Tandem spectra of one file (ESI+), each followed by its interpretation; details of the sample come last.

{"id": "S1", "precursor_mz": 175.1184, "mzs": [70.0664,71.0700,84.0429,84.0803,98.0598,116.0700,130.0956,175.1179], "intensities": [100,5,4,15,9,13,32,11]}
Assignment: Likely Arginine, NC(N)=NCCCC(N)C(=O)O (C6H14N4O2, [M+H]+). RT = 16 s

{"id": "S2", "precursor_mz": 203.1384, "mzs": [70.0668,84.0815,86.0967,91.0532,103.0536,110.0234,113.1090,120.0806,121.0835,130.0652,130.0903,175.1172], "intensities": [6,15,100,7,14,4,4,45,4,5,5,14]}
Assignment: C9H19N2O3+; most likely C9H18N2O3 as [M+H]+. No structure assigned. Likely class: Carboxylic acids and derivatives. RT = 25 s.
Annotated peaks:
110.0234 C5H4NO2+ (C4H15NO lost)
103.0536 C8H7+
91.0532 C7H7+
86.0967 C5H12N+

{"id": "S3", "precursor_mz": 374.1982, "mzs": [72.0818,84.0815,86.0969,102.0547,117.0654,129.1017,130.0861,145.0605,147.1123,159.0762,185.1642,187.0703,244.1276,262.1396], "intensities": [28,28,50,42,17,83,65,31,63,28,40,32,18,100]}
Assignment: Low-mass fragments fit 130.0861 C6H12NO2+, 117.0654 C4H9N2O2+, 102.0547 C4H8NO2+, 86.0969 C5H12N+. Often a marker: 86.0969 (leucine or isoleucine immonium); isomers are possible. RT = 30 s

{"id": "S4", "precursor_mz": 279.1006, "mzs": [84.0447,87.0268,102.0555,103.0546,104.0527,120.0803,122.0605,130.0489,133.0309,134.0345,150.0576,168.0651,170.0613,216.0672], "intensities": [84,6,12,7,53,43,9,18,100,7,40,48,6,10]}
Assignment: Likely gamma-Glutamylmethionine, CSCCC(NC(=O)CCC(N)C(=O)O)C(=O)O (C10H18N2O5S, [M+H]+). Likely class: Carboxylic acids and derivatives. RT = 30 s.
Ranked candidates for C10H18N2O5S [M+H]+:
gamma-Glutamylmethionine, CSCCC(NC(=O)CCC(N)C(=O)O)C(=O)O 0.78
something else 0.22
Annotated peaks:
216.0672 C9H14NO3S+ (CH5NO2 lost)
168.0651 C8H10NO3+
150.0576 C5H12NO2S+
133.0309 C5H9O2S+
130.0489 C5H8NO3+
122.0605 C7H8NO+
104.0527 C4H10NS+
103.0546 C8H7+
87.0268 C4H7S+
84.0447 C4H6NO+

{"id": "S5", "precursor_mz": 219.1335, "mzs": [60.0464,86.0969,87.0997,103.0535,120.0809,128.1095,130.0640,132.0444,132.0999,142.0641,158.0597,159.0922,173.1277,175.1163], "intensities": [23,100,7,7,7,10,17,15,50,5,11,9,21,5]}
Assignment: C9H19N2O4+; most likely C9H18N2O4 as [M+H]+. No structure assigned. Likely class: Carboxylic acids and derivatives. This scan alone may not settle the call. RT = 32 s.
Ranked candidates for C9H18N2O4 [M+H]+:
Serylleucine, CC(C)CC(NC(=O)C(N)CO)C(=O)O 0.17
Ser-Ile, CCC(C)C(NC(=O)C(N)CO)C(=O)O 0.05
Leu-Ser, CC(C)CC(N)C(=O)NC(CO)C(=O)O 0.03
something else 0.75
Annotated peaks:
173.1277 C8H17N2O2+ (CH2O2 lost)
130.0640 C9H8N+ (H11NO4 lost)
103.0535 C8H7+
86.0969 C5H12N+

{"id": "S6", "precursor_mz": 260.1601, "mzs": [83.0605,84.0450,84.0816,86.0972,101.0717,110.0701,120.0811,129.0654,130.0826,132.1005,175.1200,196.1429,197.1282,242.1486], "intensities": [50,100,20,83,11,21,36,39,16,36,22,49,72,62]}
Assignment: C11H22N3O4+; most likely C11H21N3O4 as [M+H]+. No structure assigned. Likely class: Carboxylic acids and derivatives. RT = 34 s.
Ranked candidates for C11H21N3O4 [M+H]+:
Gln-Ile, CCC(C)C(NC(=O)C(N)CCC(N)=O)C(=O)O 0.10
Gln-Leu, CC(C)CC(NC(=O)C(N)CCC(N)=O)C(=O)O 0.06
something else 0.84
Annotated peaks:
242.1486 C11H20N3O3+ (H2O lost)
197.1282 C10H17N2O2+ (CH5NO2 lost)
196.1429 C10H18N3O+ (CH2O2 + H2O lost)
132.1005 C6H14NO2+
129.0654 C5H9N2O2+
110.0701 C5H8N3+
83.0605 C4H7N2+

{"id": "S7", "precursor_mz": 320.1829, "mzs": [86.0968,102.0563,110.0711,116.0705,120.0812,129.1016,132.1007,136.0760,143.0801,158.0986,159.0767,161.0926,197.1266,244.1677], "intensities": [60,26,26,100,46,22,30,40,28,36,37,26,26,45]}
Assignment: C13H26N3O6+; most likely C13H25N3O6 as [M+H]+. No structure assigned. This scan alone may not settle the call. RT = 48 s.
Annotated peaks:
197.1266 C10H17N2O2+
143.0801 C6H11N2O2+
136.0760 C8H10NO+
132.1007 C6H14NO2+
116.0705 C5H10NO2+
110.0711 C5H8N3+
86.0968 C5H12N+

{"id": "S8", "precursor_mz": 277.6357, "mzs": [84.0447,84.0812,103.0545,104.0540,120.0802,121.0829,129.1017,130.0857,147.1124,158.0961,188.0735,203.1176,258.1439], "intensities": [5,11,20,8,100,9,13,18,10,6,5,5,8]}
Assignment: No annotation. RT = 49 s

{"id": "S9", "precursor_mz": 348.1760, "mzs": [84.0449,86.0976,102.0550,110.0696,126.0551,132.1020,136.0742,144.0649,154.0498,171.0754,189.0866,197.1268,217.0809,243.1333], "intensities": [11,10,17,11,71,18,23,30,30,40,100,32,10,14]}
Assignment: Tentatively Ser-Glu-Ile, CCC(C)C(NC(=O)C(CCC(=O)O)NC(=O)C(N)CO)C(=O)O or a related isomer (C14H25N3O7, [M+H]+). RT = 51 s.
Ranked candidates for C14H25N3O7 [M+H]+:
Ser-Glu-Leu, CC(C)CC(NC(=O)C(CCC(=O)O)NC(=O)C(N)CO)C(=O)O 0.12
Ser-Glu-Ile, CCC(C)C(NC(=O)C(CCC(=O)O)NC(=O)C(N)CO)C(=O)O 0.10
something else 0.78
Annotated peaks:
243.1333 C11H19N2O4+
217.0809 C8H13N2O5+
197.1268 C10H17N2O2+
189.0866 C7H13N2O4+
171.0754 C7H11N2O3+
154.0498 C7H8NO3+
144.0649 C6H10NO3+
136.0742 C8H10NO+
132.1020 C6H14NO2+
126.0551 C6H8NO2+
102.0550 C4H8NO2+
84.0449 C4H6NO+

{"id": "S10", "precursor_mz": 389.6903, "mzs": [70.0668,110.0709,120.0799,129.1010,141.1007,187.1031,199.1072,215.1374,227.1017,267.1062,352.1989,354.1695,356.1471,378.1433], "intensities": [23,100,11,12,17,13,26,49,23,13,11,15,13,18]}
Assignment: Unknown. RT = 53 s

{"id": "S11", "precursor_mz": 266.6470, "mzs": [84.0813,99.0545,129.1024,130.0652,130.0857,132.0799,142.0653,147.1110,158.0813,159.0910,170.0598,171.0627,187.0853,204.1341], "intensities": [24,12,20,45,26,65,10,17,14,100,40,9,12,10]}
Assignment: Not annotated. RT = 57 s

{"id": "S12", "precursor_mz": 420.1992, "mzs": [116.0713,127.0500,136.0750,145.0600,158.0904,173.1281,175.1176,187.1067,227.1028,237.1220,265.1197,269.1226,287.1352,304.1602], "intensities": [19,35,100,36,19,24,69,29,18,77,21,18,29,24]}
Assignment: Low-mass fragments fit 145.0600 C5H9N2O3+. RT = 58 s

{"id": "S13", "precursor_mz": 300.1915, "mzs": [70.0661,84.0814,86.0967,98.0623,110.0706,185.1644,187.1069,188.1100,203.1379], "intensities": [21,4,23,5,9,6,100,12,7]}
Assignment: C14H26N3O4+; most likely C14H25N3O4 as [M+H]+. No structure assigned. RT = 59 s.
Ranked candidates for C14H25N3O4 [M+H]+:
Ile-Pro-Ala, CCC(C)C(N)C(=O)N1CCCC1C(=O)NC(C)C(=O)O 0.16
Leu-Pro-Ala, CC(C)CC(N)C(=O)N1CCCC1C(=O)NC(C)C(=O)O 0.11
something else 0.73
Annotated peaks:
203.1379 C9H19N2O3+ (C5H7NO lost)
187.1069 C8H15N2O3+
185.1644 C10H21N2O+
110.0706 C5H8N3+
86.0967 C5H12N+

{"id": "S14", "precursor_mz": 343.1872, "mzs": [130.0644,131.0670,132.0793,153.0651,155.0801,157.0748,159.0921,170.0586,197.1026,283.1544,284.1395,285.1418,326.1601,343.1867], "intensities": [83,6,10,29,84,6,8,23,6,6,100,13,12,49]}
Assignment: Tentatively NC(N)=NCCCC1NC(=O)C(Cc2c[nH]c3ccccc23)NC1=O or a related isomer (C17H22N6O2, [M+H]+). Likely class: Indoles and derivatives. RT = 64 s.
Ranked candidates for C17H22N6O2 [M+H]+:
NC(N)=NCCCC1NC(=O)C(Cc2c[nH]c3ccccc23)NC1=O 0.54
something else 0.46
Annotated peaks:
343.1867 C17H23N6O2+ (precursor)
326.1601 C17H20N5O2+ (NH3 lost)
284.1395 C16H18N3O2+ (CH5N3 lost)
283.1544 C16H19N4O+ (CH4N2O lost)
197.1026 C8H13N4O2+
170.0586 C11H8NO+
157.0748 C10H9N2+
155.0801 C7H11N2O2+
153.0651 C7H9N2O2+
132.0793 C9H10N+
130.0644 C9H8N+

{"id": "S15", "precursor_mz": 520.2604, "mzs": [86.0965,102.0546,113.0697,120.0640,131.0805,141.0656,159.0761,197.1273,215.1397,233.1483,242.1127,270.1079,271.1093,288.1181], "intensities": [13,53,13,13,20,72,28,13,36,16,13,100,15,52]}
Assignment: C21H38N5O10+; most likely C21H37N5O10 as [M+H]+. No structure assigned. RT = 67 s.
Annotated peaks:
288.1181 C11H18N3O6+
270.1079 C11H16N3O5+
242.1127 C10H16N3O4+
233.1483 C10H21N2O4+
215.1397 C13H17N3+•
197.1273 C10H17N2O2+
159.0761 C6H11N2O3+
141.0656 C6H9N2O2+
131.0805 C5H11N2O2+
120.0640 C4H10NO3+
113.0697 C5H9N2O+
102.0546 C4H8NO2+
86.0965 C5H12N+

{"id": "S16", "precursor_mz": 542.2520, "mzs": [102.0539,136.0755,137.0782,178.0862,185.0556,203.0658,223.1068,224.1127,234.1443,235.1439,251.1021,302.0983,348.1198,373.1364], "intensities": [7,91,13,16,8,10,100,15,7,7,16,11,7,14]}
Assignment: Low-mass fragments fit 136.0755 C8H10NO+, 102.0539 C4H8NO2+. Often a marker: 136.0755 (tyrosine immonium); isomers are possible. RT = 73 s

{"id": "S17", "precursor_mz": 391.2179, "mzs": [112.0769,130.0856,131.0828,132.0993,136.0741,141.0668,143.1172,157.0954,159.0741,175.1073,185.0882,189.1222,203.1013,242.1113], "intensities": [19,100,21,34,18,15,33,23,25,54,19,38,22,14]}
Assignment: Ion formula probably C16H31N4O7+. RT = 74 s.
Ranked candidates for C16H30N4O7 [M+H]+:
CC(C)CC(NC(=O)CNC(=O)C(NC(=O)C(N)C(C)O)C(C)O)C(=O)O (in silico) 0.08
CCC(C)C(NC(=O)CNC(=O)C(NC(=O)C(N)C(C)O)C(C)O)C(=O)O (in silico) 0.05
something else 0.87
Annotated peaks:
242.1113 C10H16N3O4+
203.1013 C8H15N2O4+
189.1222 C8H17N2O3+
157.0954 C7H13N2O2+
143.1172 C7H15N2O+
136.0741 C6H8N4+•
130.0856 C6H12NO2+

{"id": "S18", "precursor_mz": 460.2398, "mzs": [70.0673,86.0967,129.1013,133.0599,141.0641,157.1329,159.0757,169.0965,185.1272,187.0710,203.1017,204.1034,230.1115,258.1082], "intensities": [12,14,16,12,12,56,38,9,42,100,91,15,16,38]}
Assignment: C19H34N5O8+; most likely C19H33N5O8 as [M+H]+. No structure assigned. RT = 76 s.
Annotated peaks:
258.1082 C10H16N3O5+
230.1115 C9H16N3O4+
203.1017 C8H15N2O4+
187.0710 C7H11N2O4+
185.1272 C9H17N2O2+
169.0965 C8H13N2O2+
159.0757 C6H11N2O3+
157.1329 C8H17N2O+
133.0599 C4H9N2O3+
86.0967 C5H12N+

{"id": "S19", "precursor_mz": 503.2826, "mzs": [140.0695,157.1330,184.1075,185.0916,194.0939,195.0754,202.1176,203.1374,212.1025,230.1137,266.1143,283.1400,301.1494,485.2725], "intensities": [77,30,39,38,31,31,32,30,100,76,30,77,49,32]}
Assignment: C21H39N6O8+; most likely C21H38N6O8 as [M+H]+. No structure assigned. Likely class: Carboxylic acids and derivatives. RT = 77 s.
Ranked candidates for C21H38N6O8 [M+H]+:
CC(C)CC(NC(=O)C(C)NC(=O)C(NC(=O)C(N)CCC(N)=O)C(C)O)C(=O)NC(C)C(=O)O (in silico) 0.13
something else 0.87
Annotated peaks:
301.1494 C12H21N4O5+
212.1025 C9H14N3O3+
203.1374 C9H19N2O3+
202.1176 C8H16N3O3+
195.0754 C9H11N2O3+
194.0939 C11H14O3+•
185.0916 C8H13N2O3+
184.1075 C8H14N3O2+
157.1330 C8H17N2O+
140.0695 C7H10NO2+

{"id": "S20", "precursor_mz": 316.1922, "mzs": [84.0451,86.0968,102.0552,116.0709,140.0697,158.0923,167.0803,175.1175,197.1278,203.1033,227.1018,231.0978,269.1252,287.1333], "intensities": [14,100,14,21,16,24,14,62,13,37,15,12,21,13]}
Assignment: Low-mass fragments fit 116.0709 C5H10NO2+, 102.0552 C4H8NO2+, 86.0968 C5H12N+. Often a marker: 86.0968 (leucine or isoleucine immonium); isomers are possible. RT = 80 s

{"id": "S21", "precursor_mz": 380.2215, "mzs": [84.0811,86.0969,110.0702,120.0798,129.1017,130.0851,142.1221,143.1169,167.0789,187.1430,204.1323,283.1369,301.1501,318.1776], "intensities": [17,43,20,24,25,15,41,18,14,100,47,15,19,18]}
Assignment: Low-mass fragments fit 142.1221 C8H16NO+, 110.0702 C5H8N3+, 84.0811 C5H10N+. Often a marker: 110.0702 (histidine immonium), 84.0811 (lysine or pipecolate immonium); isomers are possible. RT = 90 s

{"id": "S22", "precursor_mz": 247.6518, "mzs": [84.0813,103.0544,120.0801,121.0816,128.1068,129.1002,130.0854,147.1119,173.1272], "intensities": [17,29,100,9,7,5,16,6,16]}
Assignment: Unassigned. RT = 95 s

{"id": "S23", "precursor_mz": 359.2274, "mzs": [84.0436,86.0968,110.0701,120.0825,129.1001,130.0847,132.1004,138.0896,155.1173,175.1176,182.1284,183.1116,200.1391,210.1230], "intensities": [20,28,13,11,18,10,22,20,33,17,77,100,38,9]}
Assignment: Tentatively Gln-Val-Leu, CC(C)CC(NC(=O)C(NC(=O)C(N)CCC(N)=O)C(C)C)C(=O)O or a related isomer (C16H30N4O5, [M+H]+). RT = 130 s.
Ranked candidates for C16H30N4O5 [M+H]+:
Gln-Val-Leu, CC(C)CC(NC(=O)C(NC(=O)C(N)CCC(N)=O)C(C)C)C(=O)O 0.37
Gln-Val-Ile, CCC(C)C(NC(=O)C(NC(=O)C(N)CCC(N)=O)C(C)C)C(=O)O 0.11
something else 0.52
Annotated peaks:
210.1230 C10H16N3O2+
200.1391 C9H18N3O2+
183.1116 C9H15N2O2+
182.1284 C9H16N3O+
155.1173 C8H15N2O+
138.0896 C6H10N4+•
132.1004 C6H14NO2+
110.0701 C5H8N3+
86.0968 C5H12N+
84.0436 C4H6NO+

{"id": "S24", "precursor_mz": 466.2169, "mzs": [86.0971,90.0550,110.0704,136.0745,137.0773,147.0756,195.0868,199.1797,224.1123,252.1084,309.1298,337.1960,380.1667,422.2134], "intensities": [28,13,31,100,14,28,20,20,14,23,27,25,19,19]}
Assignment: Low-mass fragments fit 147.0756 C5H11N2O3+, 110.0704 C5H8N3+, 90.0550 C3H8NO2+. Often a marker: 110.0704 (histidine immonium); isomers are possible. RT = 136 s

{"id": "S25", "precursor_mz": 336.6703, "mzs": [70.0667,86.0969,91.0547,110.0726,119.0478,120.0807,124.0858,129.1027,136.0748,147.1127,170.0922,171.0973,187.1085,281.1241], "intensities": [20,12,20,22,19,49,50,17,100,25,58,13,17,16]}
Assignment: Low-mass fragments fit 124.0858 C6H10N3+, 91.0547 C7H7+. Often a marker: 91.0547 (benzyl or tropylium); isomers are possible. RT = 138 s

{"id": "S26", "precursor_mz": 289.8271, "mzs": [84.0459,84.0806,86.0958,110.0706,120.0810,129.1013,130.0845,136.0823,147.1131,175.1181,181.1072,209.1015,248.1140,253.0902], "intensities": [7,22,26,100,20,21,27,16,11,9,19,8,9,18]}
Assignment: Low-mass fragments fit 86.0958 C5H12N+, 84.0806 C5H10N+. Often a marker: 86.0958 (leucine or isoleucine immonium), 84.0806 (lysine or pipecolate immonium); isomers are possible. RT = 139 s

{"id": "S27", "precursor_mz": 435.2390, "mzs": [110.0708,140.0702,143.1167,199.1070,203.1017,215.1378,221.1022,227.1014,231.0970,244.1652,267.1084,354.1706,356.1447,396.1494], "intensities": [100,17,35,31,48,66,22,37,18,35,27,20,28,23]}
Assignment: Low-mass fragments fit 140.0702 C7H10NO2+. RT = 140 s

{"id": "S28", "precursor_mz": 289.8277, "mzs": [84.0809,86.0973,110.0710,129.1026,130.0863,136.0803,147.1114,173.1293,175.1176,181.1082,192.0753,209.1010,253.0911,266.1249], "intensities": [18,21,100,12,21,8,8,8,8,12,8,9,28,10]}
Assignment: Low-mass fragments fit 84.0809 C5H10N+. Often a marker: 84.0809 (lysine or pipecolate immonium); isomers are possible. RT = 140 s

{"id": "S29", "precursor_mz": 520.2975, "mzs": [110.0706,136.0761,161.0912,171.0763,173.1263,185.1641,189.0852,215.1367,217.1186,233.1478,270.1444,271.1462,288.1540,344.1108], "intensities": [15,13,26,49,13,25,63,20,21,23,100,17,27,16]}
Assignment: Tentatively Seryl-Threonyl-Valyl-Leucyl-Threonine, CC(C)CC(NC(=O)C(NC(=O)C(NC(=O)C(N)CO)C(C)O)C(C)C)C(=O)NC(C(=O)O)C(C)O or a related isomer (C22H41N5O9, [M+H]+). Likely class: Carboxylic acids and derivatives. RT = 141 s.
Ranked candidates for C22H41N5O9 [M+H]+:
Seryl-Threonyl-Valyl-Leucyl-Threonine, CC(C)CC(NC(=O)C(NC(=O)C(NC(=O)C(N)CO)C(C)O)C(C)C)C(=O)NC(C(=O)O)C(C)O 0.18
something else 0.82
Annotated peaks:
288.1540 C12H22N3O5+
270.1444 C12H20N3O4+
233.1478 C10H21N2O4+
189.0852 C7H13N2O4+
185.1641 C10H21N2O+
171.0763 C7H11N2O3+
161.0912 C6H13N2O3+
110.0706 C5H8N3+

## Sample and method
Source: Mus musculus
Acquired on: impact
Method: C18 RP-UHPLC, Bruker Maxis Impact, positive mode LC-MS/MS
